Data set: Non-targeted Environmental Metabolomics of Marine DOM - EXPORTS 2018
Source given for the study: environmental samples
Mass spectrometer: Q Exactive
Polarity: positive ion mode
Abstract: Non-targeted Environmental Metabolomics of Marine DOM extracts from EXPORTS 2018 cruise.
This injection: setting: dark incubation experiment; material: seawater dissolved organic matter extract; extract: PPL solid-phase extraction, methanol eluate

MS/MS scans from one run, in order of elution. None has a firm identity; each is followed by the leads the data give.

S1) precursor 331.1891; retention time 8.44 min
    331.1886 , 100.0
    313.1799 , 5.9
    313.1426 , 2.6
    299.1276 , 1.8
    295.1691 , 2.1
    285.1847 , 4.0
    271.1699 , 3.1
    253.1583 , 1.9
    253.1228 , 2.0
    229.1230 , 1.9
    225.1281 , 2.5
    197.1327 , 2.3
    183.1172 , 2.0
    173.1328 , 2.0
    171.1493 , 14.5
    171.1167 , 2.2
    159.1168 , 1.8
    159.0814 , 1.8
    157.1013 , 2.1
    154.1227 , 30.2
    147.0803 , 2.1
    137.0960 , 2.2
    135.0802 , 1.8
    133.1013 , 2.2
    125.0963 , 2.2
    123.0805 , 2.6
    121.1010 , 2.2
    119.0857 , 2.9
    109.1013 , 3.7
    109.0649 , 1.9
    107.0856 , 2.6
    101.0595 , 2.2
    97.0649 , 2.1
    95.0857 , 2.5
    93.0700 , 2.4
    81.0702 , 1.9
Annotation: Neutral losses: CH2O2 to 285.1847. Low-mass fragments fit 173.1328 C13H17+, 171.1493 C9H19N2O+, 171.1167 C13H15+, 159.1168 C12H15+, 157.1013 C12H13+, 154.1227 C9H16NO+, 137.0960 C9H13O+, 135.0802 C9H11O+, 133.1013 C10H13+, 125.0963 C8H13O+, 121.1010 C9H13+, 119.0857 C9H11+, 109.1013 C8H13+, 109.0649 C7H9O+, 107.0856 C8H11+, 101.0595 C5H9O2+, 97.0649 C6H9O+, 95.0857 C7H11+, 93.0700 C7H9+, 81.0702 C6H9+.

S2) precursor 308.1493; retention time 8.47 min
    191.0703 , 30.9 C11H11O3+
    186.1127 , 7.7 C9H16NO3+
    158.1178 , 55.2 C8H16NO2+
    154.0863 , 13.6 C8H12NO2+
    126.0914 , 35.6 C7H12NO+
    123.0442 , 4.1 C7H7O2+
    105.0336 , 100.0 C7H5O+
Annotation: Ion C16H22NO5+, likely [M+H]+ of C16H21NO5; structure open.

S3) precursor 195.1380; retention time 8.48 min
    195.1384 , 32.3 C12H19O2+ precursor
    177.1639 , 100.0
    177.1277 , 16.6 C12H17O+
    177.0907 , 9.2
    167.1432 , 13.0 C11H19O+
    163.1118 , 6.0 C11H15O+
    163.0758 , 6.4
    159.1169 , 8.6 C12H15+
    153.1278 , 7.9 C10H17O+
    153.0910 , 8.9 C9H13O2+
    151.1484 , 5.9 C11H19+
    149.1328 , 24.3 C11H17+
    149.0963 , 14.4 C10H13O+
    139.0755 , 14.8 C8H11O2+
    137.1327 , 10.7 C10H17+
    137.0962 , 26.6 C9H13O+
    136.0480 , 17.2
    135.1168 , 37.8 C10H15+
    135.0805 , 24.2 C9H11O+
    135.0442 , 10.6
    125.0963 , 13.0 C8H13O+
    121.1012 , 62.6 C9H13+
    119.0857 , 12.5 C9H11+
    113.0962 , 5.7 C7H13O+
    111.0805 , 19.5 C7H11O+
    109.1013 , 37.6 C8H13+
    107.0856 , 53.3 C8H11+
    99.0805 , 6.1 C6H11O+
    97.0649 , 7.0 C6H9O+
    95.0856 , 51.1 C7H11+
    95.0493 , 5.8 C6H7O+
    93.0699 , 23.1 C7H9+
    89.0598 , 22.7
    83.0857 , 12.2 C6H11+
    81.0701 , 21.1 C6H9+
    79.0544 , 6.3 C6H7+
Annotation: Ion C12H19O2+, likely [M+H]+ of C12H18O2; structure open.

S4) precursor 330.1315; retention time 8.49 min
    330.1319 , 100.0 C16H21NNaO5+ precursor
    312.1646 , 5.0
    295.1544 , 7.4
    289.1412 , 11.1
    281.1384 , 7.9 C15H21O5+
    263.1286 , 6.4 C15H19O4+
    255.9872 , 50.7
    253.1440 , 4.6 C14H21O4+
    249.1111 , 5.2
    235.1333 , 7.7 C14H19O3+
    208.0951 , 15.7 C9H15NNaO3+
    203.1077 , 6.2 C13H15O2+
    193.1226 , 4.8 C12H17O2+
    169.0857 , 6.3 C9H13O3+
    155.1068 , 33.8 C9H15O2+
    150.0527 , 50.9 C6H9NNaO2+
    149.0965 , 4.9 C10H13O+
    141.0910 , 11.4 C8H13O2+
    141.0544 , 8.7 C7H9O3+
    137.0959 , 4.7 C9H13O+
    133.1012 , 7.1 C10H13+
    125.0963 , 6.3 C8H13O+
    123.0803 , 8.4
    121.1011 , 6.7 C9H13+
    113.0960 , 7.4 C7H13O+
    113.0599 , 9.3 C6H9O2+
    111.0808 , 6.4 C7H11O+
    111.0446 , 5.4 C6H7O2+
    109.1013 , 8.3 C8H13+
    109.0648 , 5.1 C7H9O+
    107.0857 , 7.6 C8H11+
    99.0442 , 5.0 C5H7O2+
    97.0648 , 11.3 C6H9O+
    95.0856 , 7.3 C7H11+
    93.0698 , 5.6 C7H9+
    81.0700 , 5.7 C6H9+
Annotation: Ion C16H21NNaO5+, likely [M+Na]+ of C16H21NO5; structure open. This ion alone may not settle the call.

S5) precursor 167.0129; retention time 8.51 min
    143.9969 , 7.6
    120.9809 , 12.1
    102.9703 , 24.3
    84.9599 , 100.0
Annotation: Reads as inorganic or metal-containing ion.

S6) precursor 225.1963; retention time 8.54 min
    225.1964 , 100.0 C13H25N2O+ precursor
    207.1383 , 13.3
    193.1222 , 13.7
    189.1277 , 5.8
    179.1429 , 11.6 C12H19O+
    179.1065 , 7.1
    165.1277 , 14.3 C11H17O+
    165.0912 , 24.3
    161.1328 , 6.4 C12H17+
    151.1122 , 8.2 C10H15O+
    151.0756 , 7.2
    149.1324 , 9.1 C11H17+
    149.0960 , 6.8
    147.1171 , 12.5 C11H15+
    147.0805 , 7.2
    143.1180 , 6.8 C7H15N2O+
    137.0961 , 14.8 C9H13O+
    133.1013 , 9.6 C10H13+
    125.0601 , 5.9
    123.1169 , 7.3 C9H15+
    123.0806 , 17.3
    121.1015 , 11.8 C9H13+
    119.0857 , 12.3 C9H11+
    113.0598 , 7.9
    111.0447 , 8.4
    109.1013 , 14.9 C8H13+
    109.0651 , 11.2 C7H9O+
    107.0856 , 16.8 C8H11+
    105.0699 , 6.3 C8H9+
    100.1122 , 39.6 C6H14N+
    99.0441 , 8.1
    97.0649 , 6.0 C6H9O+
    95.0856 , 13.1 C7H11+
    93.0700 , 6.1 C7H9+
    83.0856 , 6.4 C6H11+
    81.0702 , 7.6 C6H9+
Annotation: Tentatively Dicyclohexylurea, O=C(NC1CCCCC1)NC1CCCCC1 (C13H24N2O, [M+H]+).
Ranked candidates for C13H24N2O [M+H]+: Dicyclohexylurea, O=C(NC1CCCCC1)NC1CCCCC1 (68%); something else (32%)

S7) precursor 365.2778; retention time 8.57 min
    365.2768 , 100.0 C19H38N2NaO3+ precursor
    347.1837 , 9.4
    333.1693 , 8.4
    329.1732 , 8.5
    319.1901 , 6.8
    307.2721 , 58.0 C17H36N2NaO+
    305.1734 , 7.0
    304.9634 , 45.1
    301.1783 , 7.0
    287.1638 , 5.9
    273.1478 , 6.2
    269.1532 , 7.1
    262.2145 , 47.5 C15H29NNaO+
    255.1380 , 5.4
    245.1534 , 6.8
    240.2326 , 25.9 C15H30NO+
    173.1332 , 6.3 C13H17+
    173.0960 , 5.8 C12H13O+
    163.0746 , 6.2 C10H11O2+
    161.0956 , 5.4 C11H13O+
    159.1164 , 8.2 C12H15+
    145.1010 , 6.1 C11H13+
    135.0803 , 6.7 C9H11O+
    133.1015 , 5.9 C10H13+
    126.0527 , 47.9 C4H9NNaO2+
    123.0804 , 9.0
    121.1009 , 6.2 C9H13+
    121.0647 , 6.4 C8H9O+
    119.0857 , 5.5 C9H11+
    109.1013 , 7.4 C8H13+
    109.0646 , 8.1 C7H9O+
    107.0855 , 9.0 C8H11+
    99.0441 , 5.5 C5H7O2+
    97.0647 , 7.3 C6H9O+
    95.0854 , 7.2 C7H11+
    81.0699 , 6.3 C6H9+
Annotation: Tentatively Lauramidopropyl betaine, CCCCCCCCCCCC(=O)NCCC[N+](C)(C)CC(=O)[O-] or a related isomer (C19H38N2O3, [M+Na]+).
Ranked candidates for C19H38N2O3 [M+Na]+: Lauramidopropyl betaine, CCCCCCCCCCCC(=O)NCCC[N+](C)(C)CC(=O)[O-] (44%); something else (56%)

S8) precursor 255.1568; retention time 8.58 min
    255.1572 , 100.0 C12H24NaO4+ precursor
    237.1487 , 7.0
    223.1334 , 4.8
    219.1381 , 5.0
    209.1536 , 4.4
    205.1229 , 8.0
    195.1380 , 49.3 C12H19O2+
    195.1020 , 6.6
    191.1063 , 5.0
    181.0853 , 5.5
    179.1068 , 6.4
    177.1278 , 9.7 C12H17O+
    177.0911 , 3.9
    163.1124 , 6.2 C11H15O+
    159.1172 , 7.6 C12H15+
    151.1482 , 3.8 C11H19+
    149.1324 , 5.4 C11H17+
    149.0963 , 5.5 C10H13O+
    143.1070 , 3.9 C8H15O2+
    139.0754 , 9.8 C8H11O2+
    137.0962 , 8.9 C9H13O+
    135.1165 , 7.5 C10H15+
    135.0806 , 5.8 C9H11O+
    133.1014 , 4.5 C10H13+
    125.0964 , 4.4 C8H13O+
    123.0804 , 11.3
    121.1011 , 6.5 C9H13+
    119.0855 , 5.0 C9H11+
    111.0806 , 4.5 C7H11O+
    109.1013 , 12.6 C8H13+
    109.0649 , 4.0 C7H9O+
    107.0855 , 8.0 C8H11+
    97.0651 , 8.4 C6H9O+
    95.0857 , 9.1 C7H11+
    93.0699 , 5.5 C7H9+
    81.0702 , 4.8 C6H9+
Annotation: Ion C12H24NaO4+, likely [M+Na]+ of C12H24O4; structure open. A better scan would help confirm this.

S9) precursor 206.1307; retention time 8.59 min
    206.1307 , 100.0 C10H21ClNO+ precursor
    188.1147 , 3.7
    177.1978 , 3.8
    170.1542 , 13.7 C10H20NO+
    153.1276 , 27.2
    147.0805 , 3.8
    135.1169 , 43.2
    129.1388 , 4.0
    128.1436 , 5.9 C8H18N+
    128.1072 , 3.4 C7H14NO+
    116.0528 , 2.3
    114.0916 , 12.1 C6H12NO+
    112.1124 , 2.7 C7H14N+
    111.1169 , 15.3 C8H15+
    111.0805 , 7.3 C7H11O+
    109.1014 , 8.6 C8H13+
    107.0857 , 15.0 C8H11+
    100.0757 , 17.6 C5H10NO+
    97.0649 , 18.8 C6H9O+
    95.0856 , 13.1 C7H11+
    93.0701 , 13.6 C7H9+
    88.0759 , 3.2 C4H10NO+
    86.0602 , 8.3 C4H8NO+
    85.1013 , 2.6 C6H13+
    83.0858 , 13.8 C6H11+
    83.0493 , 4.6 C5H7O+
    81.0702 , 11.8 C6H9+
    79.0546 , 5.5 C6H7+
Annotation: Ion formula probably C10H21ClNO+.

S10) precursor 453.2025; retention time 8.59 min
    435.3345 , 9.7
    411.1922 , 8.8 C23H27N2O5+
    383.1957 , 4.2 C22H27N2O4+
    379.1648 , 16.4 C22H23N2O4+
    316.1180 , 31.4 C17H18NO5+
    284.0909 , 10.7
    242.0810 , 10.7 C14H12NO3+
    230.0812 , 8.1 C13H12NO3+
    223.0941 , 5.0
    210.1486 , 6.2 C12H20NO2+
    209.1649 , 5.6 C12H21N2O+
    209.0788 , 6.2
    193.0847 , 4.1
    150.0915 , 100.0 C9H12NO+
    145.0862 , 4.9 C7H13O3+
    123.0415 , 4.1
    109.0649 , 4.3 C7H9O+
    107.0855 , 4.1 C8H11+
    100.1122 , 5.6 C6H14N+
    95.0492 , 5.0 C6H7O+
    93.0699 , 5.0 C7H9+
Annotation: Ion formula probably C25H29N2O6+.

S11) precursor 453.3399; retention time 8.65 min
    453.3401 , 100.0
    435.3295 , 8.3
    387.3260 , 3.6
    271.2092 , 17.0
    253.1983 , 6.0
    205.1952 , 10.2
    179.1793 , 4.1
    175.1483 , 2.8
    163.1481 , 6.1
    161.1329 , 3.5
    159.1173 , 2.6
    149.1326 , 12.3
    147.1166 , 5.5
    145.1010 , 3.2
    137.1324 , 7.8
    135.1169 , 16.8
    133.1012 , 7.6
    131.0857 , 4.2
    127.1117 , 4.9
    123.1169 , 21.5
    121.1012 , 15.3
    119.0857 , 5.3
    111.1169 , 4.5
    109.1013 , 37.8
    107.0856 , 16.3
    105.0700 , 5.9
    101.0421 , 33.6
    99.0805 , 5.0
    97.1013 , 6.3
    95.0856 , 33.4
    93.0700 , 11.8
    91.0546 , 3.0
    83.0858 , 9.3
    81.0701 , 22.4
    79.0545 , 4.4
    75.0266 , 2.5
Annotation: Ranked ion formulas (unconfirmed): C27H49O3S+ (score 0.75, explains 100%). If C27H49O3S+: main product ions: 435.3295 C27H47O2S+, 387.3260 C26H43O2+, 271.2092 C16H31OS+, 253.1983 C16H29S+, 205.1952 C15H25+, 179.1793 C13H23+, 175.1483 C13H19+, 163.1481 C12H19+, 161.1329 C12H17+, 159.1173 C12H15+, 149.1326 C11H17+, 147.1166 C11H15+, 145.1010 C11H13+, 137.1324 C10H17+, 135.1169 C10H15+, 133.1012 C10H13+, 131.0857 C10H11+, 127.1117 C8H15O+, 123.1169 C9H15+, 121.1012 C9H13+, 119.0857 C9H11+, 111.1169 C8H15+, 109.1013 C8H13+, 107.0856 C8H11+, 105.0700 C8H9+, 101.0421 C5H9S+, 99.0805 C6H11O+, 97.1013 C7H13+, 95.0856 C7H11+, 93.0700 C7H9+, 91.0546 C7H7+, 83.0858 C6H11+, 81.0701 C6H9+, 79.0545 C6H7+, 75.0266 C3H7S+. Neutral losses: H2O to 435.3295.

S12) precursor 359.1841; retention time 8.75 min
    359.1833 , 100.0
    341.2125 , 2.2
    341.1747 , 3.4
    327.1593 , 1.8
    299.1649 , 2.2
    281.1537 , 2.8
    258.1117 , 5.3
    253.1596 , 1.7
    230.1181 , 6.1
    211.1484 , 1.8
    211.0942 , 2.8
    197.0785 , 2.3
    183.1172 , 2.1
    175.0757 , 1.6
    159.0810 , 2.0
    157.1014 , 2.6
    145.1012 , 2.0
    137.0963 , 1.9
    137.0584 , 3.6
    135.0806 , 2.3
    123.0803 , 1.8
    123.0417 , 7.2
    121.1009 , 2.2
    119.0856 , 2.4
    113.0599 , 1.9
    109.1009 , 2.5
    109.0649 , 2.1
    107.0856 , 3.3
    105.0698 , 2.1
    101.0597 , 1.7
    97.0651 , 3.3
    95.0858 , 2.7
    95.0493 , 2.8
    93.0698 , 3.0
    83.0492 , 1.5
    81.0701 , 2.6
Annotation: Neutral losses: H2O to 341.1747. Low-mass fragments fit 157.1014 C12H13+, 145.1012 C11H13+, 137.0963 C9H13O+, 135.0806 C9H11O+, 121.1009 C9H13+, 119.0856 C9H11+, 113.0599 C6H9O2+, 109.1009 C8H13+, 109.0649 C7H9O+, 107.0856 C8H11+, 105.0698 C8H9+, 101.0597 C5H9O2+, 97.0651 C6H9O+, 95.0858 C7H11+, 95.0493 C6H7O+, 93.0698 C7H9+, 83.0492 C5H7O+, 81.0701 C6H9+.

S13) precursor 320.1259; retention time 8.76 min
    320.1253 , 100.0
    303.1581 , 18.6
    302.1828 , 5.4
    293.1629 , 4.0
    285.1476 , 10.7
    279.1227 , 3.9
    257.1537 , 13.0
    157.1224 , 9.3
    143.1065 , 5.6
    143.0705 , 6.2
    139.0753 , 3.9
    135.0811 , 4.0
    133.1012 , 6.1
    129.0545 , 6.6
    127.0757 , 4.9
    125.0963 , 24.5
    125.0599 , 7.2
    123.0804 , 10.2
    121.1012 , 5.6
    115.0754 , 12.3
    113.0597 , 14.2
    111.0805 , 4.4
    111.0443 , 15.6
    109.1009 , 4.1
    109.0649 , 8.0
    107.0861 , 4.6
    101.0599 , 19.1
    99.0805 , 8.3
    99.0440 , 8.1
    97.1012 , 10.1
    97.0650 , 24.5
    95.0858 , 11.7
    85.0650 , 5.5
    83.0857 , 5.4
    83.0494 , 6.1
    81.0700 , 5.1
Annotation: Low-mass fragments fit 157.1224 C9H17O2+, 143.1065 C8H15O2+, 143.0705 C7H11O3+, 139.0753 C8H11O2+, 133.1012 C10H13+, 129.0545 C6H9O3+, 127.0757 C7H11O2+, 125.0963 C8H13O+, 125.0599 C7H9O2+, 121.1012 C9H13+, 115.0754 C6H11O2+, 113.0597 C6H9O2+, 111.0805 C7H11O+, 111.0443 C6H7O2+, 109.1009 C8H13+, 109.0649 C7H9O+, 107.0861 C8H11+, 101.0599 C5H9O2+, 99.0805 C6H11O+, 99.0440 C5H7O2+, 97.1012 C7H13+, 97.0650 C6H9O+, 95.0858 C7H11+, 85.0650 C5H9O+, 83.0857 C6H11+, 83.0494 C5H7O+, 81.0700 C6H9+.

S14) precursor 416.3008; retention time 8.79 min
    381.2640 , 62.1 C22H37O5+
    375.1779 , 9.9
    349.1638 , 12.0
    325.2008 , 100.0
    311.1857 , 33.8
    297.1697 , 18.6
    275.2006 , 10.3
    271.1556 , 10.3
    219.1382 , 31.7 C14H19O2+
    205.0986 , 11.4
    187.1113 , 8.6 C13H15O+
    179.1065 , 8.3 C11H15O2+
    177.1122 , 11.4
    175.1114 , 46.0 C12H15O+
    165.0906 , 20.6 C10H13O2+
    161.0961 , 16.9 C11H13O+
    149.0960 , 26.0 C10H13O+
    147.0806 , 17.5 C10H11O+
    135.0803 , 21.8 C9H11O+
    133.1011 , 10.0 C10H13+
    133.0861 , 32.9
    133.0647 , 29.5 C9H9O+
    123.0804 , 15.2
    121.0646 , 35.5 C8H9O+
    119.0855 , 11.2 C9H11+
    113.0599 , 12.5 C6H9O2+
    109.1015 , 11.5 C8H13+
    109.0651 , 8.2 C7H9O+
    105.0697 , 10.3 C8H9+
    99.0441 , 9.8 C5H7O2+
    97.0648 , 13.5 C6H9O+
    95.0855 , 13.7 C7H11+
    93.0699 , 13.1 C7H9+
    89.0598 , 92.8
    87.0443 , 20.0 C4H7O2+
    81.0700 , 9.5 C6H9+
Annotation: Ion C22H42NO6+, likely [M+NH4]+ of C22H38O6; structure open.

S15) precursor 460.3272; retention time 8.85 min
    425.2886 , 19.9
    369.2275 , 100.0
    355.2111 , 37.1
    341.1975 , 13.8
    315.1819 , 5.0
    275.2009 , 5.9
    263.1639 , 11.5
    235.1319 , 5.5
    231.1743 , 4.5 C16H23O+
    219.1382 , 36.2 C14H19O2+
    205.1224 , 9.9 C13H17O2+
    201.1274 , 6.3 C14H17O+
    177.1124 , 7.1
    175.1120 , 43.7 C12H15O+
    173.0961 , 4.6 C12H13O+
    165.0914 , 7.3 C10H13O2+
    163.1110 , 4.9 C11H15O+
    161.0963 , 23.2 C11H13O+
    159.0800 , 5.2 C11H11O+
    149.0963 , 9.4 C10H13O+
    147.1177 , 5.9 C11H15+
    147.0805 , 12.4 C10H11O+
    135.0804 , 9.3 C9H11O+
    133.0860 , 65.5
    133.0650 , 39.3 C9H9O+
    123.0805 , 6.5
    121.1012 , 4.5 C9H13+
    121.0646 , 11.8 C8H9O+
    119.0854 , 5.3 C9H11+
    113.0599 , 6.2 C6H9O2+
    111.0807 , 4.9 C7H11O+
    109.0649 , 5.3 C7H9O+
    97.0649 , 7.2 C6H9O+
    95.0856 , 5.1 C7H11+
    89.0598 , 76.9
    87.0441 , 8.8 C4H7O2+
Annotation: Ion C24H46NO7+, likely [M+NH4]+ of C24H42O7; structure open.

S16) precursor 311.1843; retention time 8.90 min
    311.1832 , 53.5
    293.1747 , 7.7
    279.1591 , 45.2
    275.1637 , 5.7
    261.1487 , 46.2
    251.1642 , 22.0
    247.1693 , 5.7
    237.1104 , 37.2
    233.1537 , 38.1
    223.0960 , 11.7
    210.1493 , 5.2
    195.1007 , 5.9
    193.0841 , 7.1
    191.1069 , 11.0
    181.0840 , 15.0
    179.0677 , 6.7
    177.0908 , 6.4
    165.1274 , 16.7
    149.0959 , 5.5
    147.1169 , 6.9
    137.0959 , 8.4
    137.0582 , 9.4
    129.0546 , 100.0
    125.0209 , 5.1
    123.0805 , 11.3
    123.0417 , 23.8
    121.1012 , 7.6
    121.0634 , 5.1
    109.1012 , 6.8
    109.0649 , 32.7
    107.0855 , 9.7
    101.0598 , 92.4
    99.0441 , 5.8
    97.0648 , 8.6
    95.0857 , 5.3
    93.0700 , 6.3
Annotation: Neutral losses: CH4O to 279.1591, C2H4O2 to 251.1642, C6H10O4 to 165.1274. Low-mass fragments fit 165.1274 C11H17O+, 149.0959 C10H13O+, 147.1169 C11H15+, 137.0959 C9H13O+, 129.0546 C6H9O3+, 121.1012 C9H13+, 109.1012 C8H13+, 109.0649 C7H9O+, 107.0855 C8H11+, 101.0598 C5H9O2+, 99.0441 C5H7O2+, 97.0648 C6H9O+, 95.0857 C7H11+, 93.0700 C7H9+.
